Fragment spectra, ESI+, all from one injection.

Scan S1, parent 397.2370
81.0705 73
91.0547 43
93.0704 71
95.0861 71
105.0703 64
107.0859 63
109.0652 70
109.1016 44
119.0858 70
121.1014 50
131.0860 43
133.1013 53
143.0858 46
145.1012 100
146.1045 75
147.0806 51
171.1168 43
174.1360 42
Tentative composition C25H33O4+. This ion alone may not settle the call. Observed at 733 s.
Peak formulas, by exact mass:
- 81.0705 C6H9+
- 91.0547 C7H7+
- 93.0704 C7H9+
- 95.0861 C7H11+
- 105.0703 C8H9+
- 107.0859 C8H11+
- 109.0652 C7H9O+
- 109.1016 C8H13+
- 119.0858 C9H11+
- 121.1014 C9H13+
- 131.0860 C10H11+
- 133.1013 C10H13+
- 143.0858 C11H11+
- 145.1012 C11H13+
- 147.0806 C10H11O+
- 171.1168 C13H15+

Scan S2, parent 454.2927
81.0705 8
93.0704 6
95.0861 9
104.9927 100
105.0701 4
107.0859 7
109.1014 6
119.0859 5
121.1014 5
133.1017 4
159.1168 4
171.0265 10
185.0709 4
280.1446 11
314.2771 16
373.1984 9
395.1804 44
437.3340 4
Tentative composition C21H45NO7P+. Much of the strong signal is not assigned to this ion. Observed at 755 s.

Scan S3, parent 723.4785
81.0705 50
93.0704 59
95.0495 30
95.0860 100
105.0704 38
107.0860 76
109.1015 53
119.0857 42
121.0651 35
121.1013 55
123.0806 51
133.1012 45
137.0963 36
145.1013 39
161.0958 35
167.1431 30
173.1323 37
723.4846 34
Candidate ion formulas, none certain: C39H67N2O10+ (100% of fragment height). Low-mass fragments fit 173.1323 C13H17+, 167.1431 C11H19O+, 161.0958 C11H13O+, 145.1013 C11H13+, 137.0963 C9H13O+, 133.1012 C10H13+, 123.0806 C8H11O+, 121.1013 C9H13+, 121.0651 C8H9O+, 119.0857 C9H11+, 109.1015 C8H13+, 107.0860 C8H11+, 105.0704 C8H9+, 95.0860 C7H11+, 95.0495 C6H7O+, 93.0704 C7H9+, 81.0705 C6H9+. Observed at 736 s.

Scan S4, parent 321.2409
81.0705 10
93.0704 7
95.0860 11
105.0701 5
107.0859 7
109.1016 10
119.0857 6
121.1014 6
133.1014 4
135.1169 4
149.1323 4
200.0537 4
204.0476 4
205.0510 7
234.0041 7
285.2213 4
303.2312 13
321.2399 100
Losses from the precursor: H2O to 303.2312, 2 H2O to 285.2213. Low-mass fragments fit 149.1323 C11H17+, 135.1169 C10H15+, 133.1014 C10H13+, 121.1014 C9H13+, 119.0857 C9H11+, 109.1016 C8H13+, 107.0859 C8H11+, 105.0701 C8H9+, 95.0860 C7H11+, 93.0704 C7H9+, 81.0705 C6H9+. Observed at 740 s.

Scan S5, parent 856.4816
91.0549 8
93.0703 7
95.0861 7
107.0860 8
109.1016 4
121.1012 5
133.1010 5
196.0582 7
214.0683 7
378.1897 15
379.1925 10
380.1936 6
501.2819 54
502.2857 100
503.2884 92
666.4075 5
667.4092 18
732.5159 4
Tentative composition C45H71NNaO13+. Observed at 736 s.
Peak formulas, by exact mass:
- 91.0549 C7H7+
- 93.0703 C7H9+
- 95.0861 C7H11+
- 107.0860 C8H11+
- 109.1016 C8H13+
- 121.1012 C9H13+
- 133.1010 C10H13+
- 196.0582 C7H11NNaO4+
- 214.0683 C7H13NNaO5+
- 378.1897 C18H29NNaO6+
- 501.2819 C27H42NaO7+
- 502.2857 C21H44NO12+
- 503.2884 C28H41NO7+•
- 666.4075 C32H60NO13+
- 667.4092 C39H57NO8+•
Ranked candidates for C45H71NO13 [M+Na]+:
- CC=CC1OC(O)(C(C)C(O)C(C)C2OC(=O)C(OC)=CC(C)=CC(C)C(O)C(CC)C=C(C)CC(C)=CC=CC2O)CC(OC2CC(O)C(OC(N)=O)C(C)O2)C1C (in silico) 0.07
- CC=CC1OC(O)(C(C)C(O)C(C)C2OC(=O)C(OC)=CC(C)=CC(C)C(O)C(C)C=C(C)CC(C)=CC=CC2OC)CC(OC2CC(O)C(OC(N)=O)C(C)O2)C1C (in silico) 0.05
- other 0.88

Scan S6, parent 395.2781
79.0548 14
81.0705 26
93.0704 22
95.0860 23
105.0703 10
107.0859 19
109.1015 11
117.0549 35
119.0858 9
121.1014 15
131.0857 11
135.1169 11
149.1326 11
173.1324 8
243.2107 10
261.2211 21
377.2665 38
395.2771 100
Low-mass fragments fit 173.1324 C13H17+, 149.1326 C11H17+, 135.1169 C10H15+, 131.0857 C10H11+, 121.1014 C9H13+, 119.0858 C9H11+, 117.0549 C5H9O3+, 109.1015 C8H13+, 107.0859 C8H11+, 105.0703 C8H9+, 95.0860 C7H11+, 93.0704 C7H9+, 81.0705 C6H9+, 79.0548 C6H7+. Observed at 747 s.

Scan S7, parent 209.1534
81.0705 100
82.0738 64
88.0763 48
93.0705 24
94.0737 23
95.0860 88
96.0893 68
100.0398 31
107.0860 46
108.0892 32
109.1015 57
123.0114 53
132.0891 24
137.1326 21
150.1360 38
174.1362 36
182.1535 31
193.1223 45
Low-mass fragments fit 137.1326 C10H17+, 109.1015 C8H13+, 107.0860 C8H11+, 95.0860 C7H11+, 93.0705 C7H9+, 81.0705 C6H9+. Observed at 734 s.

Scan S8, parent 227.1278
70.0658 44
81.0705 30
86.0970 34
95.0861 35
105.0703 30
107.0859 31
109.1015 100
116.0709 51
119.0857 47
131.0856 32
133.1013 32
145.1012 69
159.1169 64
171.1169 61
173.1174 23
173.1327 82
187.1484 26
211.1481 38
Losses from the precursor: C5H8O4 to 95.0861, C6H10O4 to 81.0705. Low-mass fragments fit 173.1327 C13H17+, 173.1174 C9H17O3+, 159.1169 C12H15+, 133.1013 C10H13+, 119.0857 C9H11+, 109.1015 C8H13+, 107.0859 C8H11+, 105.0703 C8H9+, 95.0861 C7H11+, 86.0970 C5H12N+, 81.0705 C6H9+. Observed at 735 s.

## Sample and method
Source: Streptomyces clavuligerus
Study design: Streptomyces clavuligerus wild type and strains overexpressing frr, rpsL or rpsL variants (K88E, L90K, R94G) were grown on solid media and extracted with methanol or ethyl acetate. Untargeted LC-MS/MS and molecular networking were used to find specialized metabolites, including ones from silent gene clusters.
Strain: ATCC 27064
Title: Streptomyces clavuligerus Lab
Accession: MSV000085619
